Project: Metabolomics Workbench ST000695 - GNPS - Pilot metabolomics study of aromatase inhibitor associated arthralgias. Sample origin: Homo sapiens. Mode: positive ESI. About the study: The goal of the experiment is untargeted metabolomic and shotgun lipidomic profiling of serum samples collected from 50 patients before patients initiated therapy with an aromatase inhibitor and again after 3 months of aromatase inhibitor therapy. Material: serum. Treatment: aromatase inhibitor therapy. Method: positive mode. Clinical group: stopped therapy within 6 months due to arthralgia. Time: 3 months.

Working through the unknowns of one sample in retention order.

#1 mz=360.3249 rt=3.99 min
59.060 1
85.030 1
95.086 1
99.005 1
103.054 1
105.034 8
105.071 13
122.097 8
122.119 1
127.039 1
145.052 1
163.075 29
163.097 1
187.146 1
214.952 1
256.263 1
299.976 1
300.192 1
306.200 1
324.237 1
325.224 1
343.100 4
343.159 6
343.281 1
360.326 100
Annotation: The ion is C24H42NO+.

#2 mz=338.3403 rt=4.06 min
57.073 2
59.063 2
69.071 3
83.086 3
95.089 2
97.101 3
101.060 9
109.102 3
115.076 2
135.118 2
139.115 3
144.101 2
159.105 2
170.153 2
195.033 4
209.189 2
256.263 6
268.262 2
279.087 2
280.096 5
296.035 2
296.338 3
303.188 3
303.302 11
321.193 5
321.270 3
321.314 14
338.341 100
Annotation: The ion is C22H44NO+.

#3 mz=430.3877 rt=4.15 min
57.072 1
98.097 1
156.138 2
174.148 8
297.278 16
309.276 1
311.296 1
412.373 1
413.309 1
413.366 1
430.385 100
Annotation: Formula candidates: C25H52NO4+ 0.86. If C25H52NO4+: assigned ions: 311.296 C20H39O2+, 297.278 C19H37O2+, 174.148 C9H20NO2+, 156.138 C9H18NO+, 98.097 C6H12N+.

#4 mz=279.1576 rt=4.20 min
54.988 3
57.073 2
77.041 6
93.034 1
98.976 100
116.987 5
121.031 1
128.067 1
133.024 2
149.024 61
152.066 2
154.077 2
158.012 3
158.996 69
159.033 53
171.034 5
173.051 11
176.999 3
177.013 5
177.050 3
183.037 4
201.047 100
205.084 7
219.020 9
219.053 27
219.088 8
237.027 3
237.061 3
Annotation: Best ion formula, uncertain: C16H23O4+. Possibly formed in the source. Some main peaks are unassigned, so the spectrum may be mixed.

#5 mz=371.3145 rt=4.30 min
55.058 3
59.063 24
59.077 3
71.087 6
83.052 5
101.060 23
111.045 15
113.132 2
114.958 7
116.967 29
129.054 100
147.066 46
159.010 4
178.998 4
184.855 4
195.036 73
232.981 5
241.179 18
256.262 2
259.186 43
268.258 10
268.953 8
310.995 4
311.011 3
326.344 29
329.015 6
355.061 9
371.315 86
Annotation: [M+H]+ of C22H42O4, probably Di(2-ethylhexyl) adipate, CCCCC(CC)COC(=O)CCCCC(=O)OCC(CC)CCCC.

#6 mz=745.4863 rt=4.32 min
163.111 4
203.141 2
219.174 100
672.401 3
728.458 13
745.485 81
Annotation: Tentatively CC(C)(C)c1cc(Cn2c(=O)n(Cc3cc(C(C)(C)C)c(O)c(C(C)(C)C)c3)c(=O)n(Cc3cc(C(C)(C)C)c(O)c(C(C)(C)C)c3)c2=O)ccc1O (C44H61N3O6, [M+NH4]+).
Ranked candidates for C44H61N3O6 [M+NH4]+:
- 0.67 CC(C)(C)c1cc(Cn2c(=O)n(Cc3cc(C(C)(C)C)c(O)c(C(C)(C)C)c3)c(=O)n(Cc3cc(C(C)(C)C)c(O)c(C(C)(C)C)c3)c2=O)ccc1O
- 0.33 not listed
Peak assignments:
- m/z 163.111 C11H15O+
- m/z 219.174 C15H23O+
- m/z 745.485 C44H65N4O6+ precursor

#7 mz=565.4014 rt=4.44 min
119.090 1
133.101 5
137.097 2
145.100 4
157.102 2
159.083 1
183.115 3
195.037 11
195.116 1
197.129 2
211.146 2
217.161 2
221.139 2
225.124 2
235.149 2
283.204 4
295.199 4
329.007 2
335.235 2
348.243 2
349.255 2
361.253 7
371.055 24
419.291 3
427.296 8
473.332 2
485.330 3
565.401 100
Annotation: By mass alone: 157.102 C12H13+, 133.101 C10H13+.

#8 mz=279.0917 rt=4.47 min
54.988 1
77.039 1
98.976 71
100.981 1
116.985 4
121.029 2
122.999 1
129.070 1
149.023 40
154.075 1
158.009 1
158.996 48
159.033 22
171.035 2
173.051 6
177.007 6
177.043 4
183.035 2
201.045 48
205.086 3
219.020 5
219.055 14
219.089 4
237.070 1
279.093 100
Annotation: The ion is C18H16OP+. Some main peaks are unassigned, so the spectrum may be mixed.

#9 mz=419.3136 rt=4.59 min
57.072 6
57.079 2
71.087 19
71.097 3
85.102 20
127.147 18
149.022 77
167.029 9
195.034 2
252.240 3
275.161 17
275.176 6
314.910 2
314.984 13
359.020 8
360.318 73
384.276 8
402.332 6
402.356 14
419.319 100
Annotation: The ion is C26H43O4+. A better scan would help confirm this. Some main peaks are unassigned, so the spectrum may be mixed.

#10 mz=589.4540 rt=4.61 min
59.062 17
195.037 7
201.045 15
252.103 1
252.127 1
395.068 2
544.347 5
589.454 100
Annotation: The ion is C35H61N2O5+. Another ion of the same compound would help confirm this.

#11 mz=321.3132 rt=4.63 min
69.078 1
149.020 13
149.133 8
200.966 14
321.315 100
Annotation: The ion is C22H41O+. A better scan would help confirm this.

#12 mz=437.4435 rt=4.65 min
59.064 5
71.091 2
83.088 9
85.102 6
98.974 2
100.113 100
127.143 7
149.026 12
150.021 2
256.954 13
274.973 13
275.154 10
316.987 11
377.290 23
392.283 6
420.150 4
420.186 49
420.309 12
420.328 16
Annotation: The ion is C28H57N2O+. A better scan would help confirm this.

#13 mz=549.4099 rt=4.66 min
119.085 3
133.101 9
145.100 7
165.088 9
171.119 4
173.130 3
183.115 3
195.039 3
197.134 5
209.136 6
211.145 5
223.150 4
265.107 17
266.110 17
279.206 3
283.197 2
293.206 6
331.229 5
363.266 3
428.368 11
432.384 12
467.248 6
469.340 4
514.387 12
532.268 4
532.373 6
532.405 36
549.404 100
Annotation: By mass alone: 133.101 C10H13+, 119.085 C9H11+.

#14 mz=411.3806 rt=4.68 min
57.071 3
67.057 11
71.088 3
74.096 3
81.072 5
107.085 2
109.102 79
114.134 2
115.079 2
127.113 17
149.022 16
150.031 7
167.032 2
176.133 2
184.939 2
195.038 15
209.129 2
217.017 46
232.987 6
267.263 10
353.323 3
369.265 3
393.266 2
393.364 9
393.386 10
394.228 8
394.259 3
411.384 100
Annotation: Best ion formula, uncertain: C26H51O3+. Another ion of the same compound would help confirm this.

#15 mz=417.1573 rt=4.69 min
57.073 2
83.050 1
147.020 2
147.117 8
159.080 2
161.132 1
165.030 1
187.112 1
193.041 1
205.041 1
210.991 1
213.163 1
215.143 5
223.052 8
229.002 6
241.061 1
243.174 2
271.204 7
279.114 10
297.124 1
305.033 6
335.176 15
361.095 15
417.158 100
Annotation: Tentatively CC(C)(C)c1ccc(OP2OCC3(COP(O)OC3)CO2)c(C(C)(C)C)c1 (C19H30O6P2, [M+H]+).
Ranked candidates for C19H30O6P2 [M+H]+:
- 0.53 CC(C)(C)c1ccc(OP2OCC3(COP(O)OC3)CO2)c(C(C)(C)C)c1
- 0.47 not listed
Peak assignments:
- m/z 147.020 C5H8O3P+
- m/z 147.117 C11H15+
- m/z 159.080 C11H11O+
- m/z 213.163 C16H21+
- m/z 215.143 C15H19O+
- m/z 223.052 C11H12O3P+
- m/z 229.002 C5H11O6P2+
- m/z 243.174 C17H23O+
- m/z 305.033 C11H15O6P2+
- m/z 335.176 C19H28O3P+
- m/z 361.095 C15H23O6P2+
- m/z 417.158 C19H31O6P2+ precursor

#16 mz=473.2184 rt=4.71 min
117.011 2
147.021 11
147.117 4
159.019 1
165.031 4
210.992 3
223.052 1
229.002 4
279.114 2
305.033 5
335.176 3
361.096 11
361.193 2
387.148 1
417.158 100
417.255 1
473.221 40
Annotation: Mass differences fit C4H8 to 417.158. Formula candidates: C23H39O6P2+ 0.20.

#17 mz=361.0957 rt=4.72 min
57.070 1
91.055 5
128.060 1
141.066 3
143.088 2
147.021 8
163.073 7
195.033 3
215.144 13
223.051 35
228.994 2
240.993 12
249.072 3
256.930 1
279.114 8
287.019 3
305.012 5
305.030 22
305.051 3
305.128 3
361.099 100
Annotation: Best ion formula, uncertain: C15H23O6P2+. Possibly formed in the source.

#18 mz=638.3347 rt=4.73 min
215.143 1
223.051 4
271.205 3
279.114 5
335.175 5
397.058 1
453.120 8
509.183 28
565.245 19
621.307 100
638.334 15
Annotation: Best ion formula, uncertain: C33H54NO7P2+.
Ranked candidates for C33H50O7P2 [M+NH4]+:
- 0.39 CC(C)(C)c1ccc(OP2OCC3(CO2)COP(=O)(Oc2ccc(C(C)(C)C)cc2C(C)(C)C)OC3)c(C(C)(C)C)c1
- 0.61 not listed
Peak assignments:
- m/z 453.120 C21H27O7P2+
- m/z 509.183 C25H35O7P2+
- m/z 565.245 C29H43O7P2+
- m/z 621.307 C33H51O7P2+
- m/z 638.334 C33H54NO7P2+ precursor

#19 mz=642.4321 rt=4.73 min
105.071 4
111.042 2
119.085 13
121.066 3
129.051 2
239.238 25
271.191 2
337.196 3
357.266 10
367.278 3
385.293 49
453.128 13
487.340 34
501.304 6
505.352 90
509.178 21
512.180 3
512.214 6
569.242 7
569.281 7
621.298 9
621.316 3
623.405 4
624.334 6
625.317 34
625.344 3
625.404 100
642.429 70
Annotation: Formula candidates: C31H65NO10P+ 0.25; C33H60N3O9+ 0.14.
